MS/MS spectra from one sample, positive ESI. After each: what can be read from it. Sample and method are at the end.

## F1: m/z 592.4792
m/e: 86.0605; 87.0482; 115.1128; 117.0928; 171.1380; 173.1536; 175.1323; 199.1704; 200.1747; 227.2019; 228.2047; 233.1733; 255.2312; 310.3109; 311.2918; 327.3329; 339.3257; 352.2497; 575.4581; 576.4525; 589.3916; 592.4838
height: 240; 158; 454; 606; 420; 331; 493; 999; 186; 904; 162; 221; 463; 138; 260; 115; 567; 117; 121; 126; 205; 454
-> Best ion formula, uncertain: C32H66NO8+. Another ion of the same compound would help confirm this. Elutes at 8.7 min.

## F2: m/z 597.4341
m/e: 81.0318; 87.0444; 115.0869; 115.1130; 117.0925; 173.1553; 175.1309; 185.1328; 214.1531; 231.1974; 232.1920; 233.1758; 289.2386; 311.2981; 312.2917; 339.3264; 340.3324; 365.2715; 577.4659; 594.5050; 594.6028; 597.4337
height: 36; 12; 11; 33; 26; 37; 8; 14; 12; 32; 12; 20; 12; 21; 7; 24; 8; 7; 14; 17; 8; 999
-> Composition C32H62NaO8+; not identified further. Another ion of the same compound would help confirm this. Elutes at 8.7 min.

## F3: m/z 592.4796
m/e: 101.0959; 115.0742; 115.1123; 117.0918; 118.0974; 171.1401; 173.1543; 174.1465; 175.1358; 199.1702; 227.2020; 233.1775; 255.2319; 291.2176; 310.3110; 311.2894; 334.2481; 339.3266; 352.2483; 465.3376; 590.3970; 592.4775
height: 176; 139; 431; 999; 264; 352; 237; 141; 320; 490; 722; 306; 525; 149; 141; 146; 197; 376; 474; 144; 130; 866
ann: C6H13O+; C6H11O2+; C7H15O+; C6H13O2+; -; -; C10H21O2+; -; C12H17N+•; -; -; C15H23NO+•; C16H31O2+; C15H31O5+; C20H40NO+; -; -; C22H43O2+; -; -; -; C32H66NO8+ (precursor)
-> Best ion formula, uncertain: C32H66NO8+. This scan alone may not settle the call. (p = 0.77). Elutes at 8.8 min.

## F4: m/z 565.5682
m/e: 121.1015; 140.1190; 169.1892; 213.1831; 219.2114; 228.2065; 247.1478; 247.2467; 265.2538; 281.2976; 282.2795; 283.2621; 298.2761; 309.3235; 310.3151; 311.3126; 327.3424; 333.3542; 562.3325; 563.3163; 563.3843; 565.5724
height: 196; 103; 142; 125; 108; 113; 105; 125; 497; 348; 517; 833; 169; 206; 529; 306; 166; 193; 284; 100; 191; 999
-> Fragments with one fitting formula: 121.1015 C9H13+. Elutes at 8.8 min.

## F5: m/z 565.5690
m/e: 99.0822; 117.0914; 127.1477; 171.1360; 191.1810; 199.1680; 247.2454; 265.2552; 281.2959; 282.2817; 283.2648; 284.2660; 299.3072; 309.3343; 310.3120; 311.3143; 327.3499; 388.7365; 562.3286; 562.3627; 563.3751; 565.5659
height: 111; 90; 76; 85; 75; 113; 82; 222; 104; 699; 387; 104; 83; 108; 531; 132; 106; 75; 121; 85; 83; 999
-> Best ion formula, uncertain: C36H73N2O2+. This scan alone may not settle the call. Elutes at 8.9 min.

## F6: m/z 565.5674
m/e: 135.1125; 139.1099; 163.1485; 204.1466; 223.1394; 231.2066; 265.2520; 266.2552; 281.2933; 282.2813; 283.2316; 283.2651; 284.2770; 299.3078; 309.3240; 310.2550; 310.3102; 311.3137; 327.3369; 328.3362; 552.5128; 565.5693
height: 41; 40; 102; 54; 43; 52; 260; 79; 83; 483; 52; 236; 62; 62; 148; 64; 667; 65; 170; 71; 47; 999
ann: C5H15N2O2+; -; C12H19+; -; -; C12H27N2O2+; C18H33O+; -; C18H37N2+; -; -; -; -; -; C20H41N2+; -; C20H40NO+; -; C20H43N2O+; -; -; C36H73N2O2+ (precursor)
-> [M+H]+ of C36H72N2O2; a weak lead is N-[2-(hexadecanoylamino)ethyl]octadecanamide, CCCCCCCCCCCCCCCCCC(=O)NCCNC(=O)CCCCCCCCCCCCCCC or something close to it. This scan alone may not settle the call. (p = 0.67). Elutes at 8.9 min.
Possible structures for C36H72N2O2 [M+H]+ (probability): N-[2-(hexadecanoylamino)ethyl]octadecanamide, CCCCCCCCCCCCCCCCCC(=O)NCCNC(=O)CCCCCCCCCCCCCCC, p=67% | none of these, p=33%

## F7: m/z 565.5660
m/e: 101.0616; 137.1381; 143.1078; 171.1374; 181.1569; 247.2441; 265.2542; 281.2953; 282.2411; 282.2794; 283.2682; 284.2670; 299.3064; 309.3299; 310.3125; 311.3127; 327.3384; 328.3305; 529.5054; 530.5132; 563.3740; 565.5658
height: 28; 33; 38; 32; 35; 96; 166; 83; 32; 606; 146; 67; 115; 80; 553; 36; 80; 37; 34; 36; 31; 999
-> Composition C36H73N2O2+; not identified further. This scan alone may not settle the call. Elutes at 8.9 min.

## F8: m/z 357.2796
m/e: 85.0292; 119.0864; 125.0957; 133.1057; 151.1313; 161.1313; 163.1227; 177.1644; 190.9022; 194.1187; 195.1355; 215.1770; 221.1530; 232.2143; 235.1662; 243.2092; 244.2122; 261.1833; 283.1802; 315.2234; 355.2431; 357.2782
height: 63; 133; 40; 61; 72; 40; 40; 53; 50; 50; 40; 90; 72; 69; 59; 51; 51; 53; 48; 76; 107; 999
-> Best ion formula, uncertain: C24H37O2+. This scan alone may not settle the call. Elutes at 8.9 min.

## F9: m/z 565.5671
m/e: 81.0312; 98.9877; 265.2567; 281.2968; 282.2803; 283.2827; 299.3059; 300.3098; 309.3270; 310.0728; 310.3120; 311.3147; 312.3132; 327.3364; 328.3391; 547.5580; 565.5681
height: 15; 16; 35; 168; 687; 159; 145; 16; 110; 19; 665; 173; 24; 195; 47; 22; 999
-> Composition C36H73N2O2+; not identified further. This scan alone may not settle the call. Elutes at 9.0 min.

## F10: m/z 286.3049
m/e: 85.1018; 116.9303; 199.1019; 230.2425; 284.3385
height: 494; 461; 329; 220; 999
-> Precursor loses C4H8 to 230.2425. Fragments with one fitting formula: 85.1018 C6H13+. Elutes at 9.0 min.

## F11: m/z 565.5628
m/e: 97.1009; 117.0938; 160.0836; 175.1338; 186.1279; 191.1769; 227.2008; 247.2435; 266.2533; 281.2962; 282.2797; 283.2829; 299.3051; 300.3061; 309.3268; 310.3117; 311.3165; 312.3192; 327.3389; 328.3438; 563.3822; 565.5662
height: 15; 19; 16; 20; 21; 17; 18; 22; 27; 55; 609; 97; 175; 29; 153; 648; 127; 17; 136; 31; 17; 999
ann: -; -; -; -; -; -; -; -; -; C18H37N2+; C18H36NO+; -; C18H39N2O+; -; C20H41N2+; C20H40NO+; -; -; -; -; -; C36H73N2O2+ (precursor)
-> Likely N-[2-(hexadecanoylamino)ethyl]octadecanamide, CCCCCCCCCCCCCCCCCC(=O)NCCNC(=O)CCCCCCCCCCCCCCC or a close isomer (C36H72N2O2, [M+H]+). (p = 0.72). Elutes at 9.0 min.
Possible structures for C36H72N2O2 [M+H]+ (probability): N-[2-(hexadecanoylamino)ethyl]octadecanamide, CCCCCCCCCCCCCCCCCC(=O)NCCNC(=O)CCCCCCCCCCCCCCC, p=72% | none of these, p=28%

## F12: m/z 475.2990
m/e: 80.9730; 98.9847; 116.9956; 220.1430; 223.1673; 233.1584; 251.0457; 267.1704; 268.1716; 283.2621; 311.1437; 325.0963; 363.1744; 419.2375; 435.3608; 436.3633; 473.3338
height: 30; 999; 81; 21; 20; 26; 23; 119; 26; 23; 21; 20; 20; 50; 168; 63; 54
ann: -; H4O4P+; -; -; -; -; -; C12H28O4P+; -; -; -; -; -; -; -; -; -
-> Best ion formula, uncertain: C28H44O4P+. This scan alone may not settle the call. (p = 0.88). Elutes at 9.0 min.
Possible structures for C28H43O4P [M+H]+ (probability): CC(C)(C)CC(C)(C)c1ccc(OP(=O)(O)Oc2ccc(C(C)(C)CC(C)(C)C)cc2)cc1, p=12% | bis(2,4-ditert-butylphenyl) hydrogen phosphate, CC(C)(C)c1ccc(OP(=O)(O)Oc2ccc(C(C)(C)C)cc2C(C)(C)C)c(C(C)(C)C)c1, p=4% | none of these, p=84%

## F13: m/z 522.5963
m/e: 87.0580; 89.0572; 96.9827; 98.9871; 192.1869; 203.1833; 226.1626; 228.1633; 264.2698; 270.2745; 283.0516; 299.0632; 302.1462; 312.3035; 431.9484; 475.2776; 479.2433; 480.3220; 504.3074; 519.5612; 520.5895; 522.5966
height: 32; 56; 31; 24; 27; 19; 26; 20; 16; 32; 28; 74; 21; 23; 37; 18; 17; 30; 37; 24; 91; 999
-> Best ion formula, uncertain: C36H76N+. Elutes at 9.1 min.

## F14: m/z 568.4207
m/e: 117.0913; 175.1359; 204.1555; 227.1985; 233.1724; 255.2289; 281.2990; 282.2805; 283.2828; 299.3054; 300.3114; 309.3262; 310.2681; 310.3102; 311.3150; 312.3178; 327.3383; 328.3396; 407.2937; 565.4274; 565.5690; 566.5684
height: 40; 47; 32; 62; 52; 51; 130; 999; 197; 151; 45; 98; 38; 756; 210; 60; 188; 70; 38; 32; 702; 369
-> Best ion formula, uncertain: C32H58NO7+. This scan alone may not settle the call. Much of the strong signal is not assigned to this ion. Elutes at 9.1 min.

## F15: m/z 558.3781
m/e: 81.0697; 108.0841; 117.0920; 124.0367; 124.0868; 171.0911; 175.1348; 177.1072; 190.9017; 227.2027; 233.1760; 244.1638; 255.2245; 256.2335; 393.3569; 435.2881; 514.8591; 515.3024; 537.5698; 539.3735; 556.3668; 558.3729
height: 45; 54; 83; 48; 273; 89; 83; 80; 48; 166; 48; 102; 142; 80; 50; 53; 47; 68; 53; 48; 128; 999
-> Fragments with one fitting formula: 171.0911 C11H11N2+, 81.0697 C6H9+. Elutes at 9.1 min.

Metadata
Species: Homo sapiens
Instrument: maXis
Study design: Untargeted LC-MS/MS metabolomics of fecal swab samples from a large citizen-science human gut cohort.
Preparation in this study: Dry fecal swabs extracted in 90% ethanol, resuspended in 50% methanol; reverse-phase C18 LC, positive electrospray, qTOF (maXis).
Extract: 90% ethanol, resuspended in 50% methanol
Material: feces
Title: AmericanGut3K dataset
Repository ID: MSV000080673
